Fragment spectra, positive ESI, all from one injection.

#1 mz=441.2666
69.0715(46) [C5H9+]  81.0706(48) [C6H9+]  95.0837(52)  98.9851(456) [H4O4P+]  105.0704(52) [C8H9+]  121.0646(80) [C8H9O+]  122.0346(46)  123.0426(94)  123.1166(59) [C9H15+]  145.0996(49)  155.0117(1000)  156.0160(50)  157.1047(92)  173.0225(102)  197.0764(66)  221.1236(49)  237.1168(60)  239.1763(53) [C11H28O3P+]  247.1712(58)  251.1257(71)  259.2068(60) [C18H27O+]  268.2648(47)  283.1131(52)  299.2609(182) [C18H35O3+]  300.2574(60)  306.1976(53)  347.2627(48)  383.1913(137)  424.3045(45)
-> Best ion formula, uncertain: C20H42O8P+. This scan alone may not settle the call. RT 6.2 min.
Possible structures for C20H41O8P [M+H]+ (probability): CCCCCCCCCCCCCC(=O)OCC(O)COP(=O)(O)OCC(C)O 14%; CCCCCCCCCCCCCCCC(=O)OC(COCO)COP(=O)(O)O 8%; other 78%

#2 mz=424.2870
84.0807(43) [C5H10N+]  98.9863(53) [H4O4P+]  155.0107(54) [C3H8O5P+]  252.2716(1000) [C17H34N+]  253.2737(196)  270.2836(255) [C17H36NO+]  350.2478(62) [C17H37NO4P+]  406.2780(55) [C20H41NO5P+]  424.2890(78) [C20H43NO6P+ precursor]
-> Best ion formula, uncertain: C20H43NO6P+. This scan alone may not settle the call. RT 6.3 min.

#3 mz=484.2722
85.1019(82) [C6H13+]  109.1008(126) [C8H13+]  121.1006(53) [C9H13+]  122.0720(55)  123.0408(118)  130.0506(174) [C5H8NO3+]  131.0869(58) [C10H11+]  137.0669(80)  142.0499(158) [C6H8NO3+]  163.1109(55) [C11H15O+]  164.0802(83)  173.0230(136)  187.0708(119)  188.0584(60) [C7H10NO5+]  195.1001(67)  195.1394(52) [C12H19O2+]  205.0862(167) [C12H13O3+]  209.0802(61) [C11H13O4+]  237.1175(107)  266.2502(51) [C17H32NO+]  288.1206(53) [C9H23NO7P+]  299.2617(1000) [C18H35O3+]  300.2638(211)  353.2212(81)  423.2141(95) [C19H36O8P+]  481.2920(94)
-> A weak lead: LPS 15:0, C21H42NO9P, [M+H]+. This scan alone may not settle the call. RT 6.0 min.

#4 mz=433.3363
93.0703(46) [C7H9+]  95.0880(67)  97.1042(44)  105.0711(90) [C8H9+]  107.0869(67) [C8H11+]  109.1025(114) [C8H13+]  119.0862(87) [C9H11+]  121.1023(105) [C9H13+]  131.0872(76) [C10H11+]  133.1027(112) [C10H13+]  143.0845(76) [C11H11+]  145.1046(175)  147.1181(134) [C11H15+]  157.1056(44)  159.1189(148) [C12H15+]  161.1340(103) [C12H17+]  171.1202(46)  173.1345(73) [C13H17+]  185.1360(49)  187.1492(77) [C14H19+]  199.1508(167) [C15H19+]  201.1648(64) [C15H21+]  213.1663(123) [C16H21+]  215.1815(164) [C16H23+]  227.1810(180) [C17H23+]  229.1996(65)  241.1992(152)  254.2035(52)  255.2130(148) [C19H27+]  289.2243(71)  303.2375(124)  315.2358(57) [C21H31O2+]  379.3022(61) [C27H39O+]  397.3148(1000) [C27H41O2+]  398.3188(251)  415.3282(157)
-> Likely trihydroxycholestanoic acid, CC(CCCC(C)C1CCC2C3C(O)CC4CC(O)CCC4(C)C3CC(O)C12C)C(=O)O or a close isomer (C27H46O5, [M+H-H2O]+). Likely class: Steroids and steroid derivatives. RT 6.6 min.
Possible structures (probability): trihydroxycholestanoic acid, CC(CCCC(C)C1CCC2C3C(O)CC4CC(O)CCC4(C)C3CC(O)C12C)C(=O)O as [M+H-H2O]+ 13%; 3beta,7alpha-Dihydroxy-5-cholestenoate, CC(CCCC(C)C1CCC2C3C(O)C=C4CC(O)CCC4(C)C3CCC12C)C(=O)O as [M+H]+ 4%; 3beta,4beta-dihydroxycholest-5-en-26-oate, CC(CCCC(C)C1CCC2C3CC=C4C(O)C(O)CCC4(C)C3CCC12C)C(=O)O as [M+H]+ 4%; other 79%

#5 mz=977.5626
211.1470(113)  233.1366(100)  261.1302(257)  358.2197(339)  359.2169(84)  360.2012(326)  361.2042(83)  374.2171(132)  408.2003(197)  409.1983(73)  443.3094(201)  471.3045(181)  473.2957(74)  505.2852(105)  507.2684(84)  521.2789(90)  554.3414(122)  592.3517(83)  618.3465(285)  619.3394(183)  620.3567(191)  703.4240(111)  717.4133(123)  731.4240(261)  732.4200(139)  733.4302(90)  830.4873(454)  831.4938(121)  864.4695(109)  865.4907(86)  878.5065(146)  879.5052(102)  913.5663(151)  949.5696(149) [C50H77N8O8S+]  950.5787(101)  977.5643(1000) [C51H77N8O9S+ precursor]
-> [M+H]+ of C51H76N8O9S; a weak lead is Cyclolinopeptide E, CCC(C)C1NC(=O)C(Cc2ccccc2)NC(=O)C(C(C)CC)NC(=O)C2CCCN2C(=O)C(Cc2ccccc2)NC(=O)C(C(C)C)NC(=O)C(C(C)CC)NC(=O)C(CC[S+](C)[O-])NC1=O or something close to it. Likely class: Carboxylic acids and derivatives. This scan alone may not settle the call. RT 6.3 min.
Possible structures for C51H76N8O9S [M+H]+ (probability): CCC(C)C1N=C(O)C(Cc2ccccc2)N=C(O)C(CC(C)C)N=C(O)C2CCCN2C(=O)C(Cc2ccccc2)N=C(O)C(C(C)C)N=C(O)C(CC(C)C)N=C(O)C(CC[S+](C)[O-])N=C1O 30%; Cyclolinopeptide E, CCC(C)C1NC(=O)C(Cc2ccccc2)NC(=O)C(C(C)CC)NC(=O)C2CCCN2C(=O)C(Cc2ccccc2)NC(=O)C(C(C)C)NC(=O)C(C(C)CC)NC(=O)C(CC[S+](C)[O-])NC1=O 8%; other 62%

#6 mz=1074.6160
181.0850(25)  245.1324(27)  267.1599(24)  342.1894(29)  374.2183(29)  392.1942(33)  396.2489(25)  487.2950(35)  489.2527(86)  490.2565(34)  505.2585(29)  509.2824(36)  560.3300(49)  588.3209(223)  589.3387(78)  673.4210(27)  685.3738(27)  701.4092(191)  702.4239(56)  733.4360(26)  784.4478(88)  848.4460(82)  849.4391(62)  897.5246(69)  898.5294(26)  933.5354(51)  934.5249(45)  961.5303(279)  962.5309(157)  963.5303(70)  983.6180(26)  1010.6124(78)  1011.6125(51)  1046.6182(88) [C55H84N9O9S+]  1047.6193(31)  1074.6184(1000) [C56H84N9O10S+ precursor]
-> [M+H]+ of C56H83N9O10S; a weak lead is CCC(C)C1N=C(O)C(CC(C)C)N=C(O)C(CC[S+](C)[O-])N=C(O)C(C(C)CC)N=C(O)C(C(C)C)N=C(O)C(Cc2ccccc2)N=C(O)C(Cc2ccccc2)N=C(O)C2CCCN2C(=O)C2CCCN2C1=O or something close to it. Likely class: Carboxylic acids and derivatives. This scan alone may not settle the call. RT 6.0 min.
Possible structures for C56H83N9O10S [M+H]+ (probability): CCC(C)C1N=C(O)C(CC(C)C)N=C(O)C(CC[S+](C)[O-])N=C(O)C(C(C)CC)N=C(O)C(C(C)C)N=C(O)C(Cc2ccccc2)N=C(O)C(Cc2ccccc2)N=C(O)C2CCCN2C(=O)C2CCCN2C1=O 35%; Cyclolinopeptide C, CCC(C)C1NC(=O)C(CC[S+](C)[O-])NC(=O)C(C(C)CC)NC(=O)C(C(C)C)NC(=O)C(Cc2ccccc2)NC(=O)C(Cc2ccccc2)NC(=O)C2CCCN2C(=O)C2CCCN2C(=O)C(C(C)CC)NC1=O 11%; other 54%

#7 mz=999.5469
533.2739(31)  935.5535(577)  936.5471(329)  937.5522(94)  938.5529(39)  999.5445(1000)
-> Best ion formula, uncertain: C51H76N8NaO9S+. Another ion of the same compound would help confirm this. RT 6.2 min.

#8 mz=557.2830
95.0866(51) [C7H11+]  123.0429(51)  163.1113(55)  169.1036(47) [C13H13+]  174.0923(50) [C11H12NO+]  181.0848(155)  195.1017(83) [C11H15O3+]  197.0758(63)  221.1586(51)  223.0984(49)  229.1387(76)  241.1371(508) [C15H17N2O+]  242.1327(56) [C14H16N3O+]  253.1383(50)  269.1307(312)  295.1529(49)  299.2598(81)  300.1429(47) [C21H18NO+]  313.1581(512)  374.1992(56) [C21H28NO5+]  434.2129(56)  452.2615(50)  497.2737(52)  511.2787(119) [C31H35N4O3+]  512.2687(55)  521.2591(65) [C32H33N4O3+]  529.2860(107) [C31H37N4O4+]  530.2946(74)  537.2474(55)  539.2824(50)  540.2621(58)  554.3561(57)  555.2665(88)  555.3216(64)  555.3720(71)  557.2833(1000) [C32H37N4O5+ precursor]
-> C32H37N4O5+; most likely C32H36N4O5 as [M+H]+. No structure assigned. This scan alone may not settle the call. RT 5.9 min.

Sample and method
Sample origin: Ceratotherium simum simum
MS platform: maXis
Preparation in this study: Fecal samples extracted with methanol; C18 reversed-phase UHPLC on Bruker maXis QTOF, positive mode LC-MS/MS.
Material: feces
Method: C18 UHPLC, Bruker maXis QTOF, positive mode
Extract: methanol
Study: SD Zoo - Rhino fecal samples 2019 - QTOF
